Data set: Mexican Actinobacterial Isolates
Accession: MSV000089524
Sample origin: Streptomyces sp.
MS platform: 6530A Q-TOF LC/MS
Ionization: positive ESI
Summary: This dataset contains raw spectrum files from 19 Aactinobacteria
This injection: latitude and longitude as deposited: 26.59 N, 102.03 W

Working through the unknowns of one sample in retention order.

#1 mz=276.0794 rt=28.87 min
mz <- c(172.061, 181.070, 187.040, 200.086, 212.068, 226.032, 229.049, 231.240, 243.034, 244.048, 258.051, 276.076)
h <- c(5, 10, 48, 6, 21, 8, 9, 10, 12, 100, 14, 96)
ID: Best ion formula, uncertain: C13H14N3O2S+. This scan alone may not settle the call.

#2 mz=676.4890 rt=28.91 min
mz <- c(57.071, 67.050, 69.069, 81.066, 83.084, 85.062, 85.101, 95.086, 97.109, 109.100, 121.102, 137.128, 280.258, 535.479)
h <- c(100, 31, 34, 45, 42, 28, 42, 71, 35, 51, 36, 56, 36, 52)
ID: Best ion formula, uncertain: C36H71NO8P+. Likely class: Glycerophospholipids. Confidence 0.74.
Peak formulas, by exact mass: 535.479 = C31H68O4P+; 121.102 = C9H13+; 109.100 = C8H13+; 95.086 = C7H11+; 85.101 = C6H13+; 83.084 = C6H11+; 69.069 = C5H9+; 57.071 = C4H9+

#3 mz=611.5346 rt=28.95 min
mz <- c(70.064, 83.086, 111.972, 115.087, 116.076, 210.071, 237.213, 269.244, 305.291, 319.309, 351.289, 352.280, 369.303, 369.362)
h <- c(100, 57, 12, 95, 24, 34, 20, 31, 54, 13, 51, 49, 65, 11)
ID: Likely formula C36H70N2O5 ([M+H]+, ion C36H71N2O5+). Likely class: Carboxylic acids and derivatives. This scan alone may not settle the call. Confidence 0.91.
Possible structures for C36H70N2O5 [M+H]+ (probability): CCCCCCCCCCCCCC(CC(=O)NC(CCCN)C(=O)O)OC(=O)CCCCCCCCCCCC(C)C (in silico) 0.07; CC(C)CCCCCCCCCCCC(=O)OC(CCCCCCCCCCC(C)C)CC(=O)NC(CCCN)C(=O)O (in silico) 0.03; other 0.90
Peak formulas, by exact mass: 369.303 = C22H41O4+; 352.280 = C21H38NO3+; 351.289 = C22H39O3+; 319.309 = C21H39N2+; 269.244 = C17H33O2+; 115.087 = C5H11N2O+; 83.086 = C6H11+; 70.064 = C4H8N+

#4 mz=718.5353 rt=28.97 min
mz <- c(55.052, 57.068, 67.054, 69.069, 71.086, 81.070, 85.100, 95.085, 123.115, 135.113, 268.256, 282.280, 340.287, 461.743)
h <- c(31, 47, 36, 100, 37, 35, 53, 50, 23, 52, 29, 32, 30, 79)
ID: Likely the lipid PE 34:1 (C39H76NO8P, [M+H]+). Confidence 0.74.
Peak formulas, by exact mass: 340.287 = C20H38NO3+; 282.280 = C18H36NO+; 123.115 = C9H15+; 95.085 = C7H11+; 85.100 = C6H13+; 81.070 = C6H9+; 71.086 = C5H11+; 69.069 = C5H9+; 67.054 = C5H7+; 57.068 = C4H9+; 55.052 = C4H7+

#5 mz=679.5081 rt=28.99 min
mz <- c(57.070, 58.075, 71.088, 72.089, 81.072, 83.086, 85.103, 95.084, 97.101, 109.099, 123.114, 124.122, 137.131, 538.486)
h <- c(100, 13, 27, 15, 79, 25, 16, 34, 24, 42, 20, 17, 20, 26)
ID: Best ion formula, uncertain: C36H73NO8P+. The selected precursor is its M+1 isotope peak. Confidence 0.71.

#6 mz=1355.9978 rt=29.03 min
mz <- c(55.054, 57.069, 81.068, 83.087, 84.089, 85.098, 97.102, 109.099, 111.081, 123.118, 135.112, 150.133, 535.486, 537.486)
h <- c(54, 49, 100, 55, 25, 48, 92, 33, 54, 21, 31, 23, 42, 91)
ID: Likely the lipid PE 31:0 (C36H72NO8P, [2M+H]+). Another ion of the same compound would help confirm this. Confidence 0.87.
Peak formulas, by exact mass: 135.112 = C5H15N2O2+; 123.118 = C9H15+; 111.081 = C7H11O+; 97.102 = C7H13+; 83.087 = C6H11+; 81.068 = C6H9+; 57.069 = C4H9+; 55.054 = C4H7+

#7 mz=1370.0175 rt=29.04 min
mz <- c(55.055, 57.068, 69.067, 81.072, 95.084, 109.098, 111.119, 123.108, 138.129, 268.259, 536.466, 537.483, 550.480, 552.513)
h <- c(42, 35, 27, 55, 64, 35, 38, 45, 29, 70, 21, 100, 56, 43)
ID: Fragments with one fitting formula: 138.129 C9H16N+, 81.072 C6H9+, 57.068 C4H9+, 55.055 C4H7+.

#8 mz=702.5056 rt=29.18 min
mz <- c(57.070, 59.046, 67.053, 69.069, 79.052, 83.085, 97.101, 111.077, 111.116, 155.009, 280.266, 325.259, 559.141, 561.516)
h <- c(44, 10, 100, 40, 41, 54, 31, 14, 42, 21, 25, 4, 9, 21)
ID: Fragments with one fitting formula: 111.116 C8H15+, 97.101 C7H13+, 83.085 C6H11+, 69.069 C5H9+, 57.070 C4H9+. Formula candidates: C36H74NNaO8P+ 0.13.

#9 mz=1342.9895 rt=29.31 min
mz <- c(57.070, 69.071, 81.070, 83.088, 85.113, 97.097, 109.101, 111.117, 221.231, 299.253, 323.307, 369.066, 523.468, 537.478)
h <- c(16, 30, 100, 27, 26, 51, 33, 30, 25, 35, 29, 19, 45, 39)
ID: Fragments with one fitting formula: 111.117 C8H15+, 69.071 C5H9+, 57.070 C4H9+.

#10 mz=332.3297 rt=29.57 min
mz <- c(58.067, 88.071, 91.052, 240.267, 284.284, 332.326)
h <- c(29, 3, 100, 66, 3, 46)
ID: The ion is C23H42N+. This scan alone may not settle the call.

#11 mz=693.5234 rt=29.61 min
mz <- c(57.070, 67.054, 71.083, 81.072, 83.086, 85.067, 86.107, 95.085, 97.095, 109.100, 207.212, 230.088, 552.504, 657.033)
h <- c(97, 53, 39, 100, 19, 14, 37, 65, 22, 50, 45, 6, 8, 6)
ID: Fragments with one fitting formula: 83.086 C6H11+, 57.070 C4H9+.

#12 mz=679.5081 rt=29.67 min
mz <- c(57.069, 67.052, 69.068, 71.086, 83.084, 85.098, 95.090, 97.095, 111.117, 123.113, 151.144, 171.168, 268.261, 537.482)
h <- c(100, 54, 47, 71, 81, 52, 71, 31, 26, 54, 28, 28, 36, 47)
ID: Likely the lipid PE 31:0 (C36H72NO8P, [M+H]+). The selected precursor is its M+1 isotope peak. Confidence 0.86.

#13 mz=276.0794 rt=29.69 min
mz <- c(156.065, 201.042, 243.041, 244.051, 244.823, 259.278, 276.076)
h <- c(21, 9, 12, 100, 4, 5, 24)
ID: Likely Collismycin A, COc1cc(-c2ccccn2)nc(C=NO)c1SC (C13H13N3O2S, [M+H]+). Confidence 0.71.
Possible structures for C13H13N3O2S [M+H]+ (probability): Collismycin A, COc1cc(-c2ccccn2)nc(C=NO)c1SC 0.71; other 0.29
Peak formulas, by exact mass: 244.051 = C12H10N3OS+ (loss of CH4O)

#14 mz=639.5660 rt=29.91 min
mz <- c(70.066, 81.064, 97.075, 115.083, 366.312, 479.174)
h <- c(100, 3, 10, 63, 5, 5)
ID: Tentatively 5-amino-2-(7-henicosanoyloxydodecanoylamino)pentanoic acid, CCCCCCCCCCCCCCCCCCCCC(=O)OC(CCCCC)CCCCCC(=O)NC(CCCN)C(=O)O or a related isomer (C38H74N2O5, [M+H]+). Likely class: Carboxylic acids and derivatives. Confidence 0.52.
Peak formulas, by exact mass: 97.075 = C5H9N2+; 70.066 = C4H8N+

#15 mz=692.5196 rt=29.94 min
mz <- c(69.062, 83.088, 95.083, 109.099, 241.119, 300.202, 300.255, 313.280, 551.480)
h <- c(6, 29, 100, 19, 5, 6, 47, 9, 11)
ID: Best ion formula, uncertain: C37H75NO8P+. Much of the strong signal is not assigned to this ion.

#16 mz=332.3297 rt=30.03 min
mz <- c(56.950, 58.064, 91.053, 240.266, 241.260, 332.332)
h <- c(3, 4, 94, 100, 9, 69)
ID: Formula candidates: C23H42N+ 0.77. Under C23H42N+: assigned ions: 240.266 C16H34N+, 91.053 C7H7+, 58.064 C3H8N+.

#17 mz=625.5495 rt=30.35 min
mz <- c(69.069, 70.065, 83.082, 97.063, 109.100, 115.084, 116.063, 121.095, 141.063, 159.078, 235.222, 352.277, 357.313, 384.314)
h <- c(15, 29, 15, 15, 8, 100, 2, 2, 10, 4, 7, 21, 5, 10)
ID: The ion is C37H73N2O5+. This scan alone may not settle the call.

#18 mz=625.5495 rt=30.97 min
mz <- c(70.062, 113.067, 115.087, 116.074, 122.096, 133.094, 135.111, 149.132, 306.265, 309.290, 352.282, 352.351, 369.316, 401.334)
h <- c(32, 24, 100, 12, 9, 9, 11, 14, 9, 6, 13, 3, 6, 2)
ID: Likely formula C37H72N2O5 ([M+H]+, ion C37H73N2O5+). Likely class: Carboxylic acids and derivatives. Confidence 0.94.
Possible structures for C37H72N2O5 [M+H]+ (probability): CCCCCCCCCCCCCCCC(=O)OC(CCCCCCCCCCCCC)CC(=O)NC(CCCN)C(=O)O 0.16; CCCCCCCCCCCCCCCC(=O)OC(CCCCCCCC)CCCCCCC(=O)NC(CCCN)C(=O)O 0.12; other 0.72
Peak formulas, by exact mass: 352.282 = C21H38NO3+; 309.290 = C19H37N2O+; 306.265 = C16H36NO4+; 149.132 = C11H17+; 135.111 = C5H15N2O2+; 122.096 = C8H12N+; 115.087 = C5H11N2O+

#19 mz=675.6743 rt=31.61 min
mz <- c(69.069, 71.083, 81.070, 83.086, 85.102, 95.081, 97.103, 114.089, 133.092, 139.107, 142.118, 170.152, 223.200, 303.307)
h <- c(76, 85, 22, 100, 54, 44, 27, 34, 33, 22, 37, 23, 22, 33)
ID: Best ion formula, uncertain: C44H87N2O2+. This scan alone may not settle the call. Confidence 0.89.
Peak formulas, by exact mass: 303.307 = C22H39+; 170.152 = C10H20NO+; 97.103 = C7H13+; 85.102 = C6H13+; 83.086 = C6H11+; 81.070 = C6H9+; 69.069 = C5H9+

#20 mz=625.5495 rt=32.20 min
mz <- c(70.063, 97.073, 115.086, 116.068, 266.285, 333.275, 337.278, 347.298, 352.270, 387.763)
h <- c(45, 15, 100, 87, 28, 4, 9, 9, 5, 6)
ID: Best ion formula, uncertain: C37H73N2O5+. This scan alone may not settle the call.

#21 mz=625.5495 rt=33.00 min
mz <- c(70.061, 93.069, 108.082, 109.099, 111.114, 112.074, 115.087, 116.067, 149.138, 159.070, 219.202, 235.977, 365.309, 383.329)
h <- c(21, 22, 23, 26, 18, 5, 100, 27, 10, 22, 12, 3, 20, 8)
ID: Likely formula C37H72N2O5 ([M+H]+, ion C37H73N2O5+).

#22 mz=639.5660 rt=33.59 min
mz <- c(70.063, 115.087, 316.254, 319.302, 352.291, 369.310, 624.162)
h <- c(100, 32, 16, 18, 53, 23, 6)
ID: Likely formula C38H74N2O5 ([M+H]+, ion C38H75N2O5+). Likely class: Carboxylic acids and derivatives. This scan alone may not settle the call. Confidence 0.88.
Possible structures for C38H74N2O5 [M+H]+ (probability): CCCCCCCCCCCCCCCCC(=O)OC(CCCCCCCCCCCCC)CC(=O)NC(CCCN)C(=O)O (in silico) 0.07; CCCCCCCCCCCCCCCCC(=O)OC(CCCCCCCC)CCCCCCC(=O)NC(CCCN)C(=O)O 0.03; other 0.90
Peak formulas, by exact mass: 369.310 = C21H41N2O3+; 319.302 = C22H39O+; 115.087 = C5H11N2O+; 70.063 = C4H8N+

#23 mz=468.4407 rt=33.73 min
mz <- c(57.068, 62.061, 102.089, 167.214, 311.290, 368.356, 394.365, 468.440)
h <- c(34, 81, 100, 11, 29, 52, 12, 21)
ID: The ion is C29H58NO3+. Likely class: Fatty Acyls. Confidence 1.00.
Peak formulas, by exact mass: 468.440 = C29H58NO3+ precursor; 394.365 = C25H48NO2+ (loss of C4H10O); 368.356 = C23H46NO2+; 311.290 = C20H39O2+; 62.061 = C2H8NO+; 57.068 = C4H9+

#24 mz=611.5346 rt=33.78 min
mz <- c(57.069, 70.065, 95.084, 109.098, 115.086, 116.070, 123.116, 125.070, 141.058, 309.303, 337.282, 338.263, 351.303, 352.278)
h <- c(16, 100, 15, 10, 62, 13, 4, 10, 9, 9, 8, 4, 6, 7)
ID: Best ion formula, uncertain: C36H71N2O5+. Confidence 0.69.
Peak formulas, by exact mass: 351.303 = C21H39N2O2+; 337.282 = C20H37N2O2+; 125.070 = C6H9N2O+; 123.116 = C9H15+; 116.070 = C5H10NO2+; 115.086 = C5H11N2O+; 95.084 = C7H11+; 70.065 = C4H8N+; 57.069 = C4H9+

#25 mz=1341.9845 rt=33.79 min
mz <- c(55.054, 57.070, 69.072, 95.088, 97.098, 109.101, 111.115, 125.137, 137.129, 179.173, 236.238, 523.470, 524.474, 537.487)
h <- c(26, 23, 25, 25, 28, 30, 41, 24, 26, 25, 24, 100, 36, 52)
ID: Fragments with one fitting formula: 111.115 C8H15+, 69.072 C5H9+, 57.070 C4H9+, 55.054 C4H7+.

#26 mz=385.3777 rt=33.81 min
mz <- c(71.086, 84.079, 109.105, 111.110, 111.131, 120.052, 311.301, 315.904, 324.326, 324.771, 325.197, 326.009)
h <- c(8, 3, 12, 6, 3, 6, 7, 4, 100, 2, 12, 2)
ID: Fragments with one fitting formula: 71.086 C5H11+. Formula candidates: C23H49N2O2+ 0.15.

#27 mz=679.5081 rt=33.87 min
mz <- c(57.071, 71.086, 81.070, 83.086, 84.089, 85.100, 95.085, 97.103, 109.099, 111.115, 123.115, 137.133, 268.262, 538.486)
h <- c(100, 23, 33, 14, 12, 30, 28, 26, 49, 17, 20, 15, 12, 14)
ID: Likely the lipid PE 31:0 (C36H72NO8P, [M+H]+). The selected precursor is its M+1 isotope peak. Confidence 0.82.

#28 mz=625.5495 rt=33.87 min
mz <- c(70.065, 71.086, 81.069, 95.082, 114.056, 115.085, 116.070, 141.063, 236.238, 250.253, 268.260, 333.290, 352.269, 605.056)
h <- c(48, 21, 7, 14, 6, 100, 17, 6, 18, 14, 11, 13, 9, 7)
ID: Best ion formula, uncertain: C37H73N2O5+. Likely class: Carboxylic acids and derivatives. Confidence 0.64.
Possible structures for C37H72N2O5 [M+H]+ (probability): 5-amino-2-(9-decanoyloxydocosanoylamino)pentanoic acid, CCCCCCCCCCCCCC(CCCCCCCC(=O)NC(CCCN)C(=O)O)OC(=O)CCCCCCCCC 0.10; 5-amino-2-(9-undecanoyloxyhenicosanoylamino)pentanoic acid, CCCCCCCCCCCCC(CCCCCCCC(=O)NC(CCCN)C(=O)O)OC(=O)CCCCCCCCCC 0.08; 5-amino-2-(9-dodecanoyloxyicosanoylamino)pentanoic acid, CCCCCCCCCCCC(=O)OC(CCCCCCCCCCC)CCCCCCCC(=O)NC(CCCN)C(=O)O 0.06; 5-amino-2-(9-tridecanoyloxynonadecanoylamino)pentanoic acid, CCCCCCCCCCCCC(=O)OC(CCCCCCCCCC)CCCCCCCC(=O)NC(CCCN)C(=O)O 0.05; CCCCCCCCCCCCCCCC(=O)OC(CCCCCCCC)CCCCCCC(=O)NC(CCCN)C(=O)O 0.05; other 0.66
Peak formulas, by exact mass: 333.290 = C21H37N2O+; 268.260 = C17H34NO+; 250.253 = C17H32N+; 236.238 = C16H30N+; 116.070 = C5H10NO2+; 115.085 = C5H11N2O+; 114.056 = C5H8NO2+; 81.069 = C6H9+; 71.086 = C5H11+; 70.065 = C4H8N+

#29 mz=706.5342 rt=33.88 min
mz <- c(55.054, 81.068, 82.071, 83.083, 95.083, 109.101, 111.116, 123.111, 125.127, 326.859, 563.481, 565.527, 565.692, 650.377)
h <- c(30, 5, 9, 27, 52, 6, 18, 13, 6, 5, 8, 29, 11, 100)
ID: Best ion formula, uncertain: C38H77NO8P+. Much of the strong signal is not assigned to this ion.
